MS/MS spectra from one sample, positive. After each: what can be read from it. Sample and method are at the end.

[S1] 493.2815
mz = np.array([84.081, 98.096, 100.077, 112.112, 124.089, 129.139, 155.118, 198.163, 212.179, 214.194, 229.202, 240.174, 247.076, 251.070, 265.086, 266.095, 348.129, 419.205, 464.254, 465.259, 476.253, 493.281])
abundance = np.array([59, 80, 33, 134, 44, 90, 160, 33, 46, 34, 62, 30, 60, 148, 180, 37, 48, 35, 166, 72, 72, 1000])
annotation = ["C5H10N+", "C6H12N+", "", "C7H14N+", "", "C7H17N2+", "C8H15N2O+", "", "", "", "C11H25N4O+", "C17H22N+", "C17H11O2+", "C16H11O3+", "C17H13O3+", "C17H14O3+•", "", "", "C27H34N3O4+", "", "C28H34N3O4+", "precursor"]
Assignment: Ion C28H37N4O4+, likely [M+H]+ of C28H36N4O4; structure open. Confidence 0.71. It comes off at 85 s.
Ranked candidates for C28H36N4O4 [M+H]+: O=C1C2c3cc(ccc3OC2c2ccc(O)cc2)C2CC(O)=NCCCN1CCCCNCCCN2 (35%); O=C1CC2NCCCNCCCCN(CCCN1)C(=O)C=Cc1ccc(O)c(c1)Oc1ccc2cc1 (6%); O=C1CC2NCCCNCCCCN(CCCN1)C(=O)C1c3c(cccc32)OC1c1ccc(O)cc1 (5%); none of these (54%)

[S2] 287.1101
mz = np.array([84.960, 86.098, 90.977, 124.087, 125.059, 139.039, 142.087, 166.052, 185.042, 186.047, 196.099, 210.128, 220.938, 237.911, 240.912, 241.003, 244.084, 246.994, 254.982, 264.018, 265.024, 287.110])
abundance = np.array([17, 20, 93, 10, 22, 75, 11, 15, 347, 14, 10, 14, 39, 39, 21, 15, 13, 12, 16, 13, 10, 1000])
annotation = ["", "", "", "", "C7H9O2+", "C7H7O3+", "", "", "C6H10NaO5+", "", "", "", "", "", "", "", "", "", "", "", "", "precursor"]
Assignment: Ion C11H20NaO7+, likely [M+Na]+ of C11H20O7; structure open. Confidence 0.82. It comes off at 87 s.
Ranked candidates for C11H20O7 [M+Na]+: CC(C)CC(=O)OC1OC(CO)C(O)C(O)C1O (6%); CCC(C)C(=O)OC1OC(CO)C(O)C(O)C1O (in silico) (5%); none of these (89%)

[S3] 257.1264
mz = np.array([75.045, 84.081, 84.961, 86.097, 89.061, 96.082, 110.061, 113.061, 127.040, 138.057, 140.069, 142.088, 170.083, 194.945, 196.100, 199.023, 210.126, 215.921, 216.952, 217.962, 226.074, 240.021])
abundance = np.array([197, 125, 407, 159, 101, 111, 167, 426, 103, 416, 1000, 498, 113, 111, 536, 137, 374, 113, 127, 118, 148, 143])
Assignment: Small ions: 110.061 C6H8NO+, 96.082 C6H10N+, 89.061 C4H9O2+, 86.097 C5H12N+, 84.081 C5H10N+, 75.045 C3H7O2+. It comes off at 85 s.

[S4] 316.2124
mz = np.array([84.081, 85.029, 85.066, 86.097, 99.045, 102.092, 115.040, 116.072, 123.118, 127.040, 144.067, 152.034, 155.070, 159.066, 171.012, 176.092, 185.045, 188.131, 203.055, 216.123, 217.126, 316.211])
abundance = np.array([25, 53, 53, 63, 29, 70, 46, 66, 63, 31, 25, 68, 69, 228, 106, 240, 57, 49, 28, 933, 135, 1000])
annotation = ["", "C4H5O2+", "C5H9O+", "C5H12N+", "", "", "C5H7O3+", "", "", "", "", "C7H6NO3+", "C8H11O3+", "C7H11O4+", "", "C7H14NO4+", "", "", "", "C10H18NO4+", "", "precursor"]
Assignment: [M+H]+ of C16H29NO5; best candidate, uncertain: COC(=O)CCC(=O)OCCN1C(C)(C)CC(O)CC1(C)C. Confidence 0.61. It comes off at 88 s.
Ranked candidates for C16H29NO5 [M+H]+: COC(=O)CCC(=O)OCCN1C(C)(C)CC(O)CC1(C)C (61%); C=C(CC(=O)OC)OOCCN1C(C)(C)CC(O)CC1(C)C (6%); COC(=O)CCC(=O)OCCN1C(C)(C)CCC(O)C1(C)C (3%); none of these (30%)

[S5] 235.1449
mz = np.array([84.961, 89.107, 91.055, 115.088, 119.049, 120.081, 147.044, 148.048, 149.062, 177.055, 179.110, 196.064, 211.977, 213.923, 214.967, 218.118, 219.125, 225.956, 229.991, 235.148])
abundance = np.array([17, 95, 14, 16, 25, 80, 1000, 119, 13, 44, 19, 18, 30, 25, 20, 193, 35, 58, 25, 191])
annotation = ["", "C4H13N2+", "", "", "", "C8H10N+", "C9H7O2+ coumaroyl acylium", "", "", "", "", "", "", "", "", "C13H16NO2+", "", "", "", ""]
Assignment: [M+H]+ of C13H18N2O2, probably Coumaroyl putrescin, NCCCCNC(=O)C=Cc1ccc(O)cc1. Class: Cinnamic acids and derivatives. Confidence 0.77. It comes off at 85 s.
Ranked candidates for C13H18N2O2 [M+H]+: Coumaroyl putrescin, NCCCCNC(=O)C=Cc1ccc(O)cc1 (77%); none of these (23%)

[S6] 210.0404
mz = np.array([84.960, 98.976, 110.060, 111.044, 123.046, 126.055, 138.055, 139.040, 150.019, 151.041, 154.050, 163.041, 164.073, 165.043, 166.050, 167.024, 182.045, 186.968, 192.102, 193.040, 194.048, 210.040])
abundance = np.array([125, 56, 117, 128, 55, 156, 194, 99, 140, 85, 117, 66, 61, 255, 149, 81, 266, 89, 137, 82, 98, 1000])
annotation = ["", "", "C6H8NO+", "C6H7O2+", "", "C6H8NO2+", "C7H8NO2+", "C7H7O3+", "C7H4NO3+", "", "C7H8NO3+", "", "", "C8H7NO3+•", "C8H8NO3+", "", "C8H8NO4+", "", "", "", "", "precursor"]
Assignment: Composition C9H8NO5+; not identified further. This scan alone may not settle the call. Confidence 0.98. It comes off at 88 s.

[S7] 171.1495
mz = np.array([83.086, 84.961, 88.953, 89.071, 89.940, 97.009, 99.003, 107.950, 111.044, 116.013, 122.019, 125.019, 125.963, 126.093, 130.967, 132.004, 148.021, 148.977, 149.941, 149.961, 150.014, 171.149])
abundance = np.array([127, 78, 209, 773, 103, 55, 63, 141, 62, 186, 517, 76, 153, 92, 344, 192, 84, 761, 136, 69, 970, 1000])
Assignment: Ion formula probably C9H19N2O+. This scan alone may not settle the call. Some main peaks are unassigned, so the spectrum may be mixed. It comes off at 88 s.

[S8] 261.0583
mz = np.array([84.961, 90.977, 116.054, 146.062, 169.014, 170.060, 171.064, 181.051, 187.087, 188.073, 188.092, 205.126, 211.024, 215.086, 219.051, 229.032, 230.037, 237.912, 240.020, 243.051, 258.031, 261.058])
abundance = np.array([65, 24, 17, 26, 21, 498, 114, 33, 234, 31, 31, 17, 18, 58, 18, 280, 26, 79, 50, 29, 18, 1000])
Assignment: Ion formula probably C8H14NaO8+. It comes off at 83 s.

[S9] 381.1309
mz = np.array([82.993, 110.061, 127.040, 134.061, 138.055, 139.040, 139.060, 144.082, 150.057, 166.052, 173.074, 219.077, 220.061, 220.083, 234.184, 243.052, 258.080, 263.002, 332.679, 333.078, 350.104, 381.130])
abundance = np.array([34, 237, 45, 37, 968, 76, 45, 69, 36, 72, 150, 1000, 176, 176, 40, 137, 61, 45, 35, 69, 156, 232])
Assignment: Losses from the precursor: C6H10O5 to 219.077. Small ions: 138.055 C7H8NO2+. It comes off at 87 s.

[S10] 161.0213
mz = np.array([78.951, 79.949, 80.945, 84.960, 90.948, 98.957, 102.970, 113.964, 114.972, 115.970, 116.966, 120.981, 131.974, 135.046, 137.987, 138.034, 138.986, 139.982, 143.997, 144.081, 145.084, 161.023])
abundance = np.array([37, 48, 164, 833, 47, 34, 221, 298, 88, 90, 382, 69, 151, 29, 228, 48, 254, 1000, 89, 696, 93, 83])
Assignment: Likely inorganic or metal-containing ion. Confidence 0.80. It comes off at 85 s.

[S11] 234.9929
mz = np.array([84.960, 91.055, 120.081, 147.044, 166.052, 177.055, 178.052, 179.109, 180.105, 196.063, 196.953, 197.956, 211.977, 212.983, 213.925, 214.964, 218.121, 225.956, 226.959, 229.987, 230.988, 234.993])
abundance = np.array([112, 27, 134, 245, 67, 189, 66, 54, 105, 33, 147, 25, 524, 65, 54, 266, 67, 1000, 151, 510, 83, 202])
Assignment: Likely inorganic or metal-containing ion. Confidence 0.80. It comes off at 88 s.

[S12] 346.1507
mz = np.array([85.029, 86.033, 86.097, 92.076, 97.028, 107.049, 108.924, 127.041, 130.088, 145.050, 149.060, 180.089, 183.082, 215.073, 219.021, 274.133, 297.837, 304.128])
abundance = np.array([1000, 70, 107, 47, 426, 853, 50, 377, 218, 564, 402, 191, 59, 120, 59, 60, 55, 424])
annotation = ["C4H5O2+", "", "", "", "C5H5O2+", "C7H7O+", "", "", "", "C6H9O4+", "C9H9O2+", "", "", "", "", "", "", ""]
Assignment: Tentatively O=C(O)CCc1ccc(OC2OC(CO)C(O)C(O)C2O)cc1 or a related isomer (C15H20O8, [M+NH4]+). Class: Organooxygen compounds. Confidence 0.56. It comes off at 86 s.
Ranked candidates for C15H20O8 [M+NH4]+: O=C(O)CCc1ccc(OC2OC(CO)C(O)C(O)C2O)cc1 (56%); COC(=O)Cc1ccc(OC2OC(CO)C(O)C(O)C2O)cc1 (11%); Dihydromelilotoside, O=C(O)CCc1ccccc1OC1OC(CO)C(O)C(O)C1O (4%); none of these (29%)

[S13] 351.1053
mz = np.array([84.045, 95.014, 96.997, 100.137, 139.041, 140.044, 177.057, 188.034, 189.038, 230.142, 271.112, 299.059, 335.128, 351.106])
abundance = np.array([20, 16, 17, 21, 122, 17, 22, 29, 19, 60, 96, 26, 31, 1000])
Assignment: Composition C15H20NaO8+; not identified further. Another ion of the same compound would help confirm this. It comes off at 87 s.

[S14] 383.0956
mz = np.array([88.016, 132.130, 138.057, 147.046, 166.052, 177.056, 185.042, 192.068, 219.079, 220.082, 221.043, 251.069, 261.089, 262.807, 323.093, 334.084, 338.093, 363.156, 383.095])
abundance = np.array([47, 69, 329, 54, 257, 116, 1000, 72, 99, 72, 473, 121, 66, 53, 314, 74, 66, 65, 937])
annotation = ["", "", "", "", "", "", "C6H10NaO5+", "", "", "", "C9H10NaO5+", "", "", "", "", "", "", "", "precursor"]
Assignment: Ion C15H20NaO10+, likely [M+Na]+ of C15H20O10; structure open. This scan alone may not settle the call. Confidence 0.92. It comes off at 84 s.

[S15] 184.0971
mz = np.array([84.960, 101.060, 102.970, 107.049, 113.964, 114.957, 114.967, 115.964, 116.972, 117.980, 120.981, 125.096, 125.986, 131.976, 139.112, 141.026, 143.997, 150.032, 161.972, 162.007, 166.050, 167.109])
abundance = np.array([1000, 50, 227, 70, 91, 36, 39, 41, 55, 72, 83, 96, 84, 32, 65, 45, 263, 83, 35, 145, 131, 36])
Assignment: Ion formula probably C9H14NO3+. The call may need more than this one scan. Some main peaks are unassigned, so the spectrum may be mixed. It comes off at 86 s.

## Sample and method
Sample origin: Zea mays
Acquired on: Q-Exactive
Preparation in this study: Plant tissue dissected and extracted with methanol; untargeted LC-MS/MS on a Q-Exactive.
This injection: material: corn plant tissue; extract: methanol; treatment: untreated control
Data set: Corn-Bacillus Interaction V
Repository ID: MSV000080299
